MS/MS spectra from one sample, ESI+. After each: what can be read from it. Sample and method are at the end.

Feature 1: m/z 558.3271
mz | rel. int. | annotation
86.097 | 999 | C5H12N+
72.081 | 900 | C4H10N+
70.066 | 856 | C4H8N+
129.103 | 299 | 
285.155 | 267 | C11H25O8+
157.134 | 233 | C8H17N2O+
257.161 | 217 | C11H21N4O3+
214.119 | 203 | C9H16N3O3+
84.081 | 188 | C5H10N+
110.071 | 182 | C5H8N3+
84.045 | 178 | C4H6NO+
185.129 | 175 | C9H17N2O2+
370.247 | 167 | C17H32N5O4+ (loss of C7H12N2O4)
101.071 | 154 | C4H9N2O+
Identity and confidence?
Tentative composition C24H44N7O8+. This spectrum alone may not be enough to confirm it. Confidence 0.55. Observed at 2.0 min.

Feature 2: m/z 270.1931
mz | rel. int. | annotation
242.198 | 999 | C11H24N5O+ (loss of CO)
157.109 | 917 | C6H13N4O+ (loss of C6H11NO)
70.066 | 912 | C4H8N+
112.087 | 531 | C5H10N3+ (loss of C7H14N2O2)
183.150 | 427 | C10H19N2O+ (loss of C2H5N3O)
270.193 | 418 | C12H24N5O2+ precursor
86.097 | 366 | C5H12N+ (loss of C7H12N4O2)
225.171 | 286 | C11H21N4O+ (loss of CH3NO)
72.081 | 236 | C4H10N+ (loss of C8H14N4O2)
129.103 | 177 | 
84.081 | 157 | C5H10N+ (loss of C7H14N4O2)
211.144 | 145 | C11H19N2O2+ (loss of CH5N3)
110.071 | 127 | C5H8N3+ (loss of C7H16N2O2)
138.128 | 98 | C9H16N+ (loss of C3H8N4O2)
Annotation?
Tentative composition C12H24N5O2+. Confidence 0.82. Observed at 2.0 min.

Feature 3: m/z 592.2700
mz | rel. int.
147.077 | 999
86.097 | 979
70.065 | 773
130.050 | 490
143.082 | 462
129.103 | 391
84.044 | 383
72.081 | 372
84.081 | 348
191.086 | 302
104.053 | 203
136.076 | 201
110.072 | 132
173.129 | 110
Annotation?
Low-mass fragments fit 173.129 C8H17N2O2+, 147.077 C5H11N2O3+, 143.082 C6H11N2O2+, 136.076 C8H10NO+, 130.050 C5H8NO3+, 86.097 C5H12N+, 84.081 C5H10N+, 84.044 C4H6NO+, 72.081 C4H10N+, 70.065 C4H8N+. Often a marker: 136.076 (tyrosine immonium), 86.097 (leucine or isoleucine immonium), 84.081 (lysine or pipecolate immonium); isomers are possible. Observed at 2.1 min.

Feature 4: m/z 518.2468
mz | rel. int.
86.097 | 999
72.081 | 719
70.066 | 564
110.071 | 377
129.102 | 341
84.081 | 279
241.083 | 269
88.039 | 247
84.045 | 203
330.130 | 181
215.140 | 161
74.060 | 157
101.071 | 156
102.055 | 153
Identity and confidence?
Formula candidates: C21H36N5O10+ 0.12. Low-mass fragments fit 110.071 C5H8N3+, 102.055 C4H8NO2+, 101.071 C4H9N2O+, 88.039 C3H6NO2+, 86.097 C5H12N+, 84.081 C5H10N+, 84.045 C4H6NO+, 74.060 C3H8NO+, 72.081 C4H10N+, 70.066 C4H8N+. Often a marker: 110.071 (histidine immonium), 86.097 (leucine or isoleucine immonium), 84.081 (lysine or pipecolate immonium); isomers are possible. Observed at 2.1 min.

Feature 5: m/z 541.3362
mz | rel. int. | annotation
70.066 | 999 | C4H8N+
86.097 | 561 | C5H12N+
129.102 | 380 | 
244.164 | 308 | 
84.081 | 261 | C5H10N+
185.093 | 253 | C8H13N2O3+
110.072 | 238 | C5H8N3+
72.081 | 234 | C4H10N+
84.045 | 165 | C4H6NO+
167.082 | 163 | C8H11N2O2+
226.155 | 149 | C11H20N3O2+
147.114 | 76 | C6H15N2O2+
74.060 | 75 | C3H8NO+
101.071 | 74 | C4H9N2O+
Which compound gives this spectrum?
Tentative composition C25H45N6O7+. Confidence 0.88. Observed at 2.1 min.

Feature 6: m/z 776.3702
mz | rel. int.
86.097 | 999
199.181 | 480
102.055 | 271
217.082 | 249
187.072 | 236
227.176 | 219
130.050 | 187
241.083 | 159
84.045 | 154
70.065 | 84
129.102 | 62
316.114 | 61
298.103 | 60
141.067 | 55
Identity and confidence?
Low-mass fragments fit 130.050 C5H8NO3+, 102.055 C4H8NO2+, 86.097 C5H12N+, 84.045 C4H6NO+, 70.065 C4H8N+. Often a marker: 86.097 (leucine or isoleucine immonium), 84.045 (glutamate or glutamine fragment); isomers are possible. Observed at 2.1 min.

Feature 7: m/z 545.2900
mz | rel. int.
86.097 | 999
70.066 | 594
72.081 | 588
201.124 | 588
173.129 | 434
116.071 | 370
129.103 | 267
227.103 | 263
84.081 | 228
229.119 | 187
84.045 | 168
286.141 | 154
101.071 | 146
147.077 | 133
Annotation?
Low-mass fragments fit 173.129 C8H17N2O2+, 147.077 C5H11N2O3+, 116.071 C5H10NO2+, 101.071 C4H9N2O+, 86.097 C5H12N+, 84.081 C5H10N+, 84.045 C4H6NO+, 72.081 C4H10N+, 70.066 C4H8N+. Often a marker: 86.097 (leucine or isoleucine immonium), 84.081 (lysine or pipecolate immonium), 84.045 (glutamate or glutamine fragment); isomers are possible. Observed at 2.1 min.

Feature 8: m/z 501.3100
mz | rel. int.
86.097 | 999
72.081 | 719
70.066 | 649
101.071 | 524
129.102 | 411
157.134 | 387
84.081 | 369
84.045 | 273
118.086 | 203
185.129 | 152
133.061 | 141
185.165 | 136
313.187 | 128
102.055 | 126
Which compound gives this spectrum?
Low-mass fragments fit 157.134 C8H17N2O+, 118.086 C5H12NO2+, 102.055 C4H8NO2+, 101.071 C4H9N2O+, 86.097 C5H12N+, 84.081 C5H10N+, 84.045 C4H6NO+, 72.081 C4H10N+, 70.066 C4H8N+. Often a marker: 86.097 (leucine or isoleucine immonium), 84.081 (lysine or pipecolate immonium), 84.045 (glutamate or glutamine fragment); isomers are possible. Observed at 2.1 min.

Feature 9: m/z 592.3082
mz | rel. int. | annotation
592.308 | 999 | C25H43N7NaO8+ precursor
493.239 | 565 | C20H34N6NaO7+ (loss of C5H9NO)
396.186 | 314 | 
350.181 | 301 | 
70.066 | 227 | C4H8N+
86.097 | 183 | C5H12N+
325.150 | 134 | C12H22N4NaO5+
72.081 | 117 | C4H10N+
84.045 | 111 | C4H6NO+
84.081 | 106 | C5H10N+
279.144 | 98 | 
129.102 | 95 | 
110.072 | 89 | C5H8N3+
147.077 | 88 | C5H11N2O3+
What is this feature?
Tentative composition C25H43N7NaO8+. Confidence 0.59. Observed at 2.1 min.

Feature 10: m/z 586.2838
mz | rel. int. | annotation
70.066 | 999 | C4H8N+
84.081 | 223 | C5H10N+
86.097 | 169 | C5H12N+
212.104 | 149 | C9H14N3O3+
129.103 | 147 | 
72.081 | 120 | C4H10N+
110.072 | 101 | C5H8N3+
84.045 | 87 | C4H6NO+
227.103 | 84 | C10H15N2O4+
155.082 | 82 | C7H11N2O2+
374.157 | 77 | C15H24N3O8+
127.087 | 77 | C6H11N2O+
199.109 | 70 | C9H15N2O3+
187.108 | 69 | C8H15N2O3+
What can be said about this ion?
Tentative composition C24H40N7O10+. This spectrum alone may not be enough to confirm it. Confidence 0.62. Observed at 2.1 min.

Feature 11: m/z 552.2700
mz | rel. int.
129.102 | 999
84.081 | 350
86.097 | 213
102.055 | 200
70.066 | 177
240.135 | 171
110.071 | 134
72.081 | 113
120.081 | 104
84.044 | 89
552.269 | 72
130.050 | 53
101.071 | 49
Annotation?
Low-mass fragments fit 130.050 C5H8NO3+, 120.081 C8H10N+, 110.071 C5H8N3+, 102.055 C4H8NO2+, 86.097 C5H12N+, 84.081 C5H10N+, 84.044 C4H6NO+, 72.081 C4H10N+, 70.066 C4H8N+. Often a marker: 86.097 (leucine or isoleucine immonium), 84.081 (lysine or pipecolate immonium), 70.066 (proline immonium); isomers are possible. Observed at 2.1 min.

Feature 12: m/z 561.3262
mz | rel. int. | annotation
187.145 | 999 | C9H19N2O2+
72.081 | 758 | C4H10N+
215.140 | 628 | C10H19N2O3+
230.114 | 496 | C9H16N3O4+
86.097 | 404 | C5H12N+
70.066 | 311 | C4H8N+
228.135 | 281 | C10H18N3O3+
231.098 | 258 | C9H15N2O5+
101.071 | 228 | C4H9N2O+
248.124 | 172 | C9H18N3O5+
213.088 | 161 | 
84.045 | 153 | C4H6NO+
129.103 | 125 | 
120.066 | 123 | C4H10NO3+
Which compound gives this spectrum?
C24H45N6O9+; most likely C24H44N6O9 as [M+H]+. No structure assigned. Confidence 0.72. Observed at 2.1 min.

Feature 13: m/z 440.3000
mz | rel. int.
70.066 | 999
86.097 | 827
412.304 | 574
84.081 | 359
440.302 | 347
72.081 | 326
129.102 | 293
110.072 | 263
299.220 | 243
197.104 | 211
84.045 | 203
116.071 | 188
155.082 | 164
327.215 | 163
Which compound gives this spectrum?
Neutral losses: CO to 412.304. Low-mass fragments fit 155.082 C7H11N2O2+, 116.071 C5H10NO2+, 110.072 C5H8N3+, 86.097 C5H12N+, 84.081 C5H10N+, 84.045 C4H6NO+, 72.081 C4H10N+, 70.066 C4H8N+. Often a marker: 110.072 (histidine immonium), 86.097 (leucine or isoleucine immonium), 84.081 (lysine or pipecolate immonium); isomers are possible. Observed at 2.2 min.

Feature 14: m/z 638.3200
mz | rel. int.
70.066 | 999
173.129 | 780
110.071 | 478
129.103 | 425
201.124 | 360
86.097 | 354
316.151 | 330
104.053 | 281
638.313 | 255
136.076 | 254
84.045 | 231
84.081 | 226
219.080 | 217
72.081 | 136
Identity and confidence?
Low-mass fragments fit 173.129 C8H17N2O2+, 136.076 C8H10NO+, 110.071 C5H8N3+, 86.097 C5H12N+, 84.081 C5H10N+, 84.045 C4H6NO+, 72.081 C4H10N+, 70.066 C4H8N+. Often a marker: 136.076 (tyrosine immonium), 110.071 (histidine immonium), 86.097 (leucine or isoleucine immonium); isomers are possible. Observed at 2.2 min.

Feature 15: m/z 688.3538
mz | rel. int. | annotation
72.081 | 999 | C4H10N+
86.097 | 823 | C5H12N+
84.081 | 628 | C5H10N+
70.066 | 619 | C4H8N+
129.102 | 567 | 
245.077 | 511 | C9H13N2O6+
102.055 | 359 | C4H8NO2+
84.045 | 197 | C4H6NO+
358.125 | 180 | 
187.108 | 124 | C8H15N2O3+
114.055 | 119 | C5H8NO2+
159.113 | 108 | C7H15N2O2+
229.082 | 106 | C9H13N2O5+
218.151 | 101 | C9H20N3O3+
Which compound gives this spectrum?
Tentative composition C29H50N7O12+. Confidence 0.62. Observed at 2.2 min.

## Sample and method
Source: Mus musculus
MS platform: Q Exactive
Extract: methanol-water (1:1)
Method: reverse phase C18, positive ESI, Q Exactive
Dataset: ABX 3D Mouse Plates 1-16
Accession: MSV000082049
